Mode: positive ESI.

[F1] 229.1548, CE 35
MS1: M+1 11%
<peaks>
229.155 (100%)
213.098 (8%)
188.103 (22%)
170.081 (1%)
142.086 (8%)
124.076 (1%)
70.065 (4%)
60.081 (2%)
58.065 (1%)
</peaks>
The ion is C11H21N2O3+. A better scan would help confirm this. Observed at 1.1 min.

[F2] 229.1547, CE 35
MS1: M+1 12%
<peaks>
229.155 (100%) precursor
170.081 (1%) C8H12NO3+ (loss of C3H9N)
143.089 (1%)
142.086 (9%) C7H12NO2+ (loss of C4H9NO)
132.065 (1%) C5H10NO3+ (loss of C6H11N)
124.076 (1%) C7H10NO+
70.065 (6%) C4H8N+ pyrrolinium (proline/pyrrolidine immonium)
60.081 (2%) C3H10N+ protonated trimethylamine
58.065 (1%) C3H8N+
</peaks>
Likely Tmap, CC(C(=O)N1CCCC1C(=O)[O-])[N+](C)(C)C (C11H21N2O3, [M]+). Class: Carboxylic acids and derivatives. Estimated probability 0.70. Observed at 1.0 min.
Chance of each structure for C11H20N2O3 [M]+: Tmap, CC(C(=O)N1CCCC1C(=O)[O-])[N+](C)(C)C (0.70); not listed (0.30)

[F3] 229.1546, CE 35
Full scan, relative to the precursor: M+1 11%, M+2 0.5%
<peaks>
229.155 (100%) precursor
170.081 (1%) C8H12NO3+ (loss of C3H9N)
142.086 (8%) C7H12NO2+ (loss of C4H9NO)
132.065 (1%) C5H10NO3+ (loss of C6H11N)
124.076 (1%) C7H10NO+
114.055 (1%) C5H8NO2+
70.065 (6%) C4H8N+ pyrrolinium (proline/pyrrolidine immonium)
60.081 (2%) C3H10N+ protonated trimethylamine
58.065 (1%) C3H8N+
</peaks>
Likely Tmap, CC(C(=O)N1CCCC1C(=O)[O-])[N+](C)(C)C (C11H21N2O3, [M]+). Class: Carboxylic acids and derivatives. Estimated probability 0.70. Observed at 0.9 min.
Chance of each structure for C11H20N2O3 [M]+: Tmap, CC(C(=O)N1CCCC1C(=O)[O-])[N+](C)(C)C (0.70); not listed (0.30)

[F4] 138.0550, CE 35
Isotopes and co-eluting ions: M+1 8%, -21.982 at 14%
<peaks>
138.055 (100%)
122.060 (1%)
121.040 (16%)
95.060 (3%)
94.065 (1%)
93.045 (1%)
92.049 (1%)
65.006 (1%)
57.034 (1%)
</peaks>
Best ion formula, uncertain: C7H8NO2+. Observed at 0.9 min.

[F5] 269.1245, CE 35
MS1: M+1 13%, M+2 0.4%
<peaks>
224.122 (11%)
158.117 (13%) C8H16NO2+
157.080 (79%)
156.077 (75%) C6H10N3O2+
139.050 (10%) C6H7N2O2+
115.058 (13%)
114.055 (19%) C5H8NO2+
111.075 (65%)
110.071 (100%) C5H8N3+
70.065 (9%) C4H8N+
</peaks>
Tentatively N-Acetyl-L-carnosine, CC(=O)NCCC(=O)NC(Cc1cnc[nH]1)C(=O)O or a related isomer (C11H16N4O4, [M+H]+). Estimated probability 0.68. Observed at 1.0 min.
Chance of each structure for C11H16N4O4 [M+H]+: N-Acetyl-L-carnosine, CC(=O)NCCC(=O)NC(Cc1cnc[nH]1)C(=O)O (0.47); not listed (0.53)

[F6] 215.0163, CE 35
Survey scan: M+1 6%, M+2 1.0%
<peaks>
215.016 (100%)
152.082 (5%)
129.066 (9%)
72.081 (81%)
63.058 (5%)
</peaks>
The ion is C6H8NaO7+. A better scan would help confirm this. Observed at 0.9 min.

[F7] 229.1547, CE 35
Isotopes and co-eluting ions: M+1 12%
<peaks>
229.155 (100%) precursor
170.081 (1%) C8H12NO3+ (loss of C3H9N)
143.089 (1%)
142.086 (8%) C7H12NO2+ (loss of C4H9NO)
132.066 (1%) C5H10NO3+ (loss of C6H11N)
114.055 (1%) C5H8NO2+
70.065 (7%) C4H8N+ pyrrolinium (proline/pyrrolidine immonium)
60.081 (2%) C3H10N+ protonated trimethylamine
58.065 (1%) C3H8N+
</peaks>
Likely Tmap, CC(C(=O)N1CCCC1C(=O)[O-])[N+](C)(C)C (C11H21N2O3, [M]+). Class: Carboxylic acids and derivatives. Estimated probability 0.70. Observed at 1.0 min.
Chance of each structure for C11H20N2O3 [M]+: Tmap, CC(C(=O)N1CCCC1C(=O)[O-])[N+](C)(C)C (0.70); not listed (0.30)

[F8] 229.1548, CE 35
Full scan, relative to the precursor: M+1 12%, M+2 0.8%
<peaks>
229.155 (100%) precursor
213.098 (2%)
188.103 (6%)
170.081 (1%) C8H12NO3+ (loss of C3H9N)
143.089 (1%)
142.086 (9%) C7H12NO2+ (loss of C4H9NO)
124.076 (1%) C7H10NO+
70.065 (3%) C4H8N+
60.081 (2%) C3H10N+
58.065 (1%) C3H8N+
</peaks>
Tentatively Tmap, CC(C(=O)N1CCCC1C(=O)[O-])[N+](C)(C)C (C11H21N2O3, [M]+). Class: Carboxylic acids and derivatives. A better scan would help confirm this. Estimated probability 0.65. Observed at 1.1 min.
Chance of each structure for C11H20N2O3 [M]+: Tmap, CC(C(=O)N1CCCC1C(=O)[O-])[N+](C)(C)C (0.65); not listed (0.35)

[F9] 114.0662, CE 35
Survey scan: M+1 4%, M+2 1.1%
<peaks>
114.066 (100%) precursor
86.071 (7%) C3H8N3+ (loss of CO)
68.049 (1%)
44.049 (13%) C2H6N+ (loss of C2H2N2O)
</peaks>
Likely Creatinine, CN1CC(=O)NC1=N (C4H7N3O, [M+H]+). Estimated probability 0.85. Observed at 1.0 min.
Chance of each structure for C4H7N3O [M+H]+: Creatinine, CN1CC(=O)NC1=N (0.85); not listed (0.15)

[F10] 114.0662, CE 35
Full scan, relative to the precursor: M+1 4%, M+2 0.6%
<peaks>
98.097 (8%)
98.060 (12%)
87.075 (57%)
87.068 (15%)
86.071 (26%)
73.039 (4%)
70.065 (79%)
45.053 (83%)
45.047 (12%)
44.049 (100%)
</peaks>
Tentatively Creatinine, CN1CC(=O)NC1=N or a related isomer (C4H7N3O, [M+H]+). Observed at 1.0 min.

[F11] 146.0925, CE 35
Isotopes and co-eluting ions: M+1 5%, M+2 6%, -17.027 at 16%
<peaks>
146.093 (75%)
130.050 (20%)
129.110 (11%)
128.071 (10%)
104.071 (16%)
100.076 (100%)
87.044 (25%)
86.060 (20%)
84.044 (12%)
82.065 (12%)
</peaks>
Ion C5H12N3O2+, likely [M+H]+ of C5H11N3O2; structure open. Observed at 1.1 min.

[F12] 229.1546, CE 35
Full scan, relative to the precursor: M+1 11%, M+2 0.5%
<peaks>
196.061 (57%)
171.077 (24%) C7H11N2O3+ (loss of C4H10)
143.090 (57%)
142.086 (29%) C7H12NO2+ (loss of C4H9NO)
132.066 (13%) C5H10NO3+ (loss of C6H11N)
116.071 (100%) C5H10NO2+
88.039 (19%) C3H6NO2+
71.068 (28%)
70.065 (60%) C4H8N+
60.081 (19%) C3H10N+
</peaks>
Tentatively Tmap, CC(C(=O)N1CCCC1C(=O)[O-])[N+](C)(C)C (C11H21N2O3, [M]+). Class: Carboxylic acids and derivatives. A better scan would help confirm this. Estimated probability 0.65. Observed at 0.9 min.
Chance of each structure for C11H20N2O3 [M]+: Tmap, CC(C(=O)N1CCCC1C(=O)[O-])[N+](C)(C)C (0.65); not listed (0.35)

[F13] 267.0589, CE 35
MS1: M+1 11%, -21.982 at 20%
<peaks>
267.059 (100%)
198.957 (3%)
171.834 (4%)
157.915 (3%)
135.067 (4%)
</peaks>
Reads as inorganic or metal-containing ion. Estimated probability 0.65. Observed at 1.1 min.

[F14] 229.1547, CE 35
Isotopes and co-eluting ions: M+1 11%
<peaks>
229.155 (100%) precursor
170.081 (1%) C8H12NO3+ (loss of C3H9N)
142.086 (7%) C7H12NO2+ (loss of C4H9NO)
132.066 (1%) C5H10NO3+ (loss of C6H11N)
124.076 (1%) C7H10NO+
70.065 (5%) C4H8N+ pyrrolinium (proline/pyrrolidine immonium)
60.081 (2%) C3H10N+ protonated trimethylamine
58.065 (1%) C3H8N+
</peaks>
Likely Tmap, CC(C(=O)N1CCCC1C(=O)[O-])[N+](C)(C)C (C11H21N2O3, [M]+). Estimated probability 0.70. Observed at 1.0 min.
Chance of each structure for C11H20N2O3 [M]+: Tmap, CC(C(=O)N1CCCC1C(=O)[O-])[N+](C)(C)C (0.70); not listed (0.30)

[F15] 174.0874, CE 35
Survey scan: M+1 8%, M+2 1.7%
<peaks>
174.087 (17%) precursor
115.058 (6%)
114.055 (100%) C5H8NO2+ (loss of CH4N2O)
70.065 (15%) C4H8N+
</peaks>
Tentatively 2-oxoarginine, N=C(N)NCCCC(=O)C(=O)O (C6H11N3O3, [M+H]+). Estimated probability 0.69. Observed at 0.9 min.
Chance of each structure for C6H11N3O3 [M+H]+: 2-oxoarginine, N=C(N)NCCCC(=O)C(=O)O (0.69); not listed (0.31)

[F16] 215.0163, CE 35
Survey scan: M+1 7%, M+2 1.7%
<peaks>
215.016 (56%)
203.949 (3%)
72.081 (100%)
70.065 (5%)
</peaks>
The ion is C6H8NaO7+. A better scan would help confirm this. Some main peaks are unassigned, so the spectrum may be mixed. Observed at 1.0 min.

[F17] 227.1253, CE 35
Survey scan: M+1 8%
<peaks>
170.081 (14%)
143.090 (6%)
142.086 (100%)
132.065 (20%)
124.076 (10%)
114.055 (4%) C5H8NO2+
71.068 (3%)
70.065 (99%) C4H8N+
60.081 (25%) C3H10N+
58.065 (8%) C3H8N+
</peaks>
Tentatively Creatinine, CN1CC(=O)NC1=N (C4H7N3O, [2M+H]+). This ion alone may not settle the call. Estimated probability 0.51. Observed at 0.9 min.

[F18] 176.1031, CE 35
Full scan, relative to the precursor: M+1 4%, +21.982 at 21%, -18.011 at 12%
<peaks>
176.103 (100%) precursor
134.081 (12%) C5H12NO3+ (loss of CH2N2)
131.101 (4%)
130.098 (40%) C5H12N3O+ (loss of CH2O2)
117.055 (5%) C5H9O3+ (loss of CH5N3)
105.000 (7%)
74.060 (4%) C3H8NO+
71.049 (16%) C4H7O+
70.065 (7%) C4H8N+
60.056 (4%)
</peaks>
Tentatively 5-Guanidino-2-hydroxypentanoic acid, N=C(N)NCCCC(O)C(=O)O (C6H13N3O3, [M+H]+). Estimated probability 0.53. Observed at 0.9 min.
Chance of each structure for C6H13N3O3 [M+H]+: 5-Guanidino-2-hydroxypentanoic acid, N=C(N)NCCCC(O)C(=O)O (0.53); 4-(diaminomethylideneamino)-2-hydroxypentanoic acid, CC(CC(O)C(=O)O)N=C(N)N (0.04); not listed (0.43)

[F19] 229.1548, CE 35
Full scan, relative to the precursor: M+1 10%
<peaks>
229.155 (100%) precursor
170.081 (1%) C8H12NO3+ (loss of C3H9N)
142.086 (7%) C7H12NO2+ (loss of C4H9NO)
132.065 (1%) C5H10NO3+ (loss of C6H11N)
124.076 (1%) C7H10NO+
114.055 (1%) C5H8NO2+
70.065 (6%) C4H8N+ pyrrolinium (proline/pyrrolidine immonium)
60.081 (2%) C3H10N+ protonated trimethylamine
58.065 (1%) C3H8N+
</peaks>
Likely Tmap, CC(C(=O)N1CCCC1C(=O)[O-])[N+](C)(C)C (C11H21N2O3, [M]+). Class: Carboxylic acids and derivatives. Estimated probability 0.71. Observed at 1.0 min.
Chance of each structure for C11H20N2O3 [M]+: Tmap, CC(C(=O)N1CCCC1C(=O)[O-])[N+](C)(C)C (0.71); not listed (0.29)

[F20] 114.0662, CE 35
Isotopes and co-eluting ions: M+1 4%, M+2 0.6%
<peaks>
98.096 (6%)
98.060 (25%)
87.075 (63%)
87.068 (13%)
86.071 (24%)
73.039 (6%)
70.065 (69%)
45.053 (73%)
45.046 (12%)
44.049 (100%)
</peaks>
Tentatively Creatinine, CN1CC(=O)NC1=N or a related isomer (C4H7N3O, [M+H]+). Observed at 1.0 min.

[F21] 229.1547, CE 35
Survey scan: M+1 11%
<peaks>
196.061 (63%)
171.077 (32%) C7H11N2O3+ (loss of C4H10)
143.090 (50%)
142.086 (41%) C7H12NO2+ (loss of C4H9NO)
130.086 (22%) C6H12NO2+ (loss of C5H9NO)
116.071 (100%) C5H10NO2+
88.039 (29%) C3H6NO2+
71.069 (16%)
70.065 (78%) C4H8N+
60.081 (18%) C3H10N+
</peaks>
Tentatively Tmap, CC(C(=O)N1CCCC1C(=O)[O-])[N+](C)(C)C (C11H21N2O3, [M]+). A better scan would help confirm this. Estimated probability 0.65. Observed at 1.0 min.
Chance of each structure for C11H20N2O3 [M]+: Tmap, CC(C(=O)N1CCCC1C(=O)[O-])[N+](C)(C)C (0.65); not listed (0.35)

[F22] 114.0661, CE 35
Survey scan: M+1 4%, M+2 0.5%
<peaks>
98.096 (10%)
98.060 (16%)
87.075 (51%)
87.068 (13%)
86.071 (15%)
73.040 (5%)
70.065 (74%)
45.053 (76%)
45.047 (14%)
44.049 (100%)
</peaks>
Tentatively Creatinine, CN1CC(=O)NC1=N or a related isomer (C4H7N3O, [M+H]+). Observed at 1.0 min.

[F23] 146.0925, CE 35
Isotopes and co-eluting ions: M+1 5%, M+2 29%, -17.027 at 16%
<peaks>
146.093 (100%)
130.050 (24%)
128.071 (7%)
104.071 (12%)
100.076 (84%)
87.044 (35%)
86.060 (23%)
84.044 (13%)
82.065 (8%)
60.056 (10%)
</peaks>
Ion C5H12N3O2+, likely [M+H]+ of C5H11N3O2; structure open. Observed at 0.9 min.

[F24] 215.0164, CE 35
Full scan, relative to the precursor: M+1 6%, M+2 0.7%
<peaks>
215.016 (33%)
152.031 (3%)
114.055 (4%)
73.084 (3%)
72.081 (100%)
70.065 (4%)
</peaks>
The ion is C6H8NaO7+. A better scan would help confirm this. Some main peaks are unassigned, so the spectrum may be mixed. Observed at 1.0 min.

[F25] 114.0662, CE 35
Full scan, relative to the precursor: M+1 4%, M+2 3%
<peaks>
114.066 (100%) precursor
86.071 (7%) C3H8N3+ (loss of CO)
68.049 (1%)
44.049 (13%) C2H6N+ (loss of C2H2N2O)
</peaks>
Likely Creatinine, CN1CC(=O)NC1=N (C4H7N3O, [M+H]+). Estimated probability 0.85. Observed at 1.1 min.
Chance of each structure for C4H7N3O [M+H]+: Creatinine, CN1CC(=O)NC1=N (0.85); not listed (0.15)

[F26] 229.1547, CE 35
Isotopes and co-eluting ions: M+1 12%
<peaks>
196.061 (42%)
185.092 (13%) C8H13N2O3+ (loss of C3H8)
171.077 (28%) C7H11N2O3+ (loss of C4H10)
143.090 (32%)
142.086 (18%) C7H12NO2+ (loss of C4H9NO)
116.071 (100%) C5H10NO2+
88.039 (26%) C3H6NO2+
71.069 (15%)
70.065 (56%) C4H8N+
60.081 (12%) C3H10N+
</peaks>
Tentatively Tmap, CC(C(=O)N1CCCC1C(=O)[O-])[N+](C)(C)C (C11H21N2O3, [M]+). Class: Carboxylic acids and derivatives. A better scan would help confirm this. Estimated probability 0.65. Observed at 1.0 min.
Chance of each structure for C11H20N2O3 [M]+: Tmap, CC(C(=O)N1CCCC1C(=O)[O-])[N+](C)(C)C (0.65); not listed (0.35)

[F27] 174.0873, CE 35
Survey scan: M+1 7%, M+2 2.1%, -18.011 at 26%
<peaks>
174.087 (17%) precursor
115.058 (6%)
114.055 (100%) C5H8NO2+ (loss of CH4N2O)
70.065 (15%) C4H8N+
</peaks>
Tentatively 2-oxoarginine, N=C(N)NCCCC(=O)C(=O)O (C6H11N3O3, [M+H]+). Estimated probability 0.69. Observed at 1.0 min.
Chance of each structure for C6H11N3O3 [M+H]+: 2-oxoarginine, N=C(N)NCCCC(=O)C(=O)O (0.69); not listed (0.31)

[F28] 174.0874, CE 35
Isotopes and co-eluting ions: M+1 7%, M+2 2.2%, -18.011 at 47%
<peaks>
174.087 (16%) precursor
156.066 (4%)
130.086 (4%)
115.058 (5%)
114.055 (100%) C5H8NO2+ (loss of CH4N2O)
84.081 (4%) C5H10N+ (loss of CH2N2O3)
70.065 (17%) C4H8N+
</peaks>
Tentatively 2-oxoarginine, N=C(N)NCCCC(=O)C(=O)O (C6H11N3O3, [M+H]+). Estimated probability 0.68. Observed at 1.0 min.
Chance of each structure for C6H11N3O3 [M+H]+: 2-oxoarginine, N=C(N)NCCCC(=O)C(=O)O (0.68); not listed (0.32)

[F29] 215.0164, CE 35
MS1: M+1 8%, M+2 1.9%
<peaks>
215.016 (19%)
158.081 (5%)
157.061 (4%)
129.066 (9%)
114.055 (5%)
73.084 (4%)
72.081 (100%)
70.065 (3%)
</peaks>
The ion is C6H8NaO7+. A better scan would help confirm this. Some main peaks are unassigned, so the spectrum may be mixed. Observed at 1.0 min.

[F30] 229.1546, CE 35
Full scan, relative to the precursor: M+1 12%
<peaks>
196.061 (50%)
171.077 (25%) C7H11N2O3+ (loss of C4H10)
143.090 (45%)
142.086 (24%) C7H12NO2+ (loss of C4H9NO)
132.066 (14%) C5H10NO3+ (loss of C6H11N)
116.071 (100%) C5H10NO2+
88.039 (29%) C3H6NO2+
71.069 (17%)
70.065 (61%) C4H8N+
60.081 (13%) C3H10N+
</peaks>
Tentatively Tmap, CC(C(=O)N1CCCC1C(=O)[O-])[N+](C)(C)C (C11H21N2O3, [M]+). A better scan would help confirm this. Estimated probability 0.65. Observed at 1.0 min.
Chance of each structure for C11H20N2O3 [M]+: Tmap, CC(C(=O)N1CCCC1C(=O)[O-])[N+](C)(C)C (0.65); not listed (0.35)

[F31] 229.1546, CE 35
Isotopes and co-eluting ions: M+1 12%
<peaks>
229.155 (100%) precursor
170.082 (1%) C8H12NO3+ (loss of C3H9N)
142.086 (9%) C7H12NO2+ (loss of C4H9NO)
132.066 (1%) C5H10NO3+ (loss of C6H11N)
124.076 (1%) C7H10NO+
114.055 (1%) C5H8NO2+
70.065 (6%) C4H8N+ pyrrolinium (proline/pyrrolidine immonium)
60.081 (2%) C3H10N+ protonated trimethylamine
58.065 (1%) C3H8N+
</peaks>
Likely Tmap, CC(C(=O)N1CCCC1C(=O)[O-])[N+](C)(C)C (C11H21N2O3, [M]+). Estimated probability 0.71. Observed at 1.0 min.
Chance of each structure for C11H20N2O3 [M]+: Tmap, CC(C(=O)N1CCCC1C(=O)[O-])[N+](C)(C)C (0.71); not listed (0.29)

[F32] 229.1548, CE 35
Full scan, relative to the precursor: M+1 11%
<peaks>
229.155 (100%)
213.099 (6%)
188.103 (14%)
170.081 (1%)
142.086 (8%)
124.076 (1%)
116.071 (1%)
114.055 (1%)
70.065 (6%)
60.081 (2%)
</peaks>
The ion is C11H21N2O3+. A better scan would help confirm this. Observed at 1.0 min.

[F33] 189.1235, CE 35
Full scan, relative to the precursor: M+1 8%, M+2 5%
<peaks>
189.123 (7%) precursor
147.055 (7%)
144.113 (60%)
130.050 (16%) C5H8NO3+ (loss of C3H9N)
129.014 (7%)
127.095 (8%)
126.091 (100%) C7H12NO+ (loss of CH5NO2)
85.084 (8%)
85.065 (8%) C5H9O+
84.081 (38%) C5H10N+
</peaks>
Ion C8H17N2O3+, likely [M+H]+ of C8H16N2O3; structure open. Estimated probability 0.85. Observed at 1.0 min.
Chance of each structure for C8H16N2O3 [M+H]+: N-alpha-acetyllysine, CC(=O)NC(CCCCN)C(=O)O (0.16); not listed (0.84)

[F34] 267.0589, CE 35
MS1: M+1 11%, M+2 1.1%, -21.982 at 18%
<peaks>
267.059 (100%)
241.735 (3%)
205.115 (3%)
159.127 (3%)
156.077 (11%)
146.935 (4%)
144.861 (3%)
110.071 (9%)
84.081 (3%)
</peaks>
Small ions: 84.081 C5H10N+. Observed at 1.0 min.

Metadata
Mass spectrometer: Thermo Orbitrap Exploris 480
Run type: pooled QC
Sample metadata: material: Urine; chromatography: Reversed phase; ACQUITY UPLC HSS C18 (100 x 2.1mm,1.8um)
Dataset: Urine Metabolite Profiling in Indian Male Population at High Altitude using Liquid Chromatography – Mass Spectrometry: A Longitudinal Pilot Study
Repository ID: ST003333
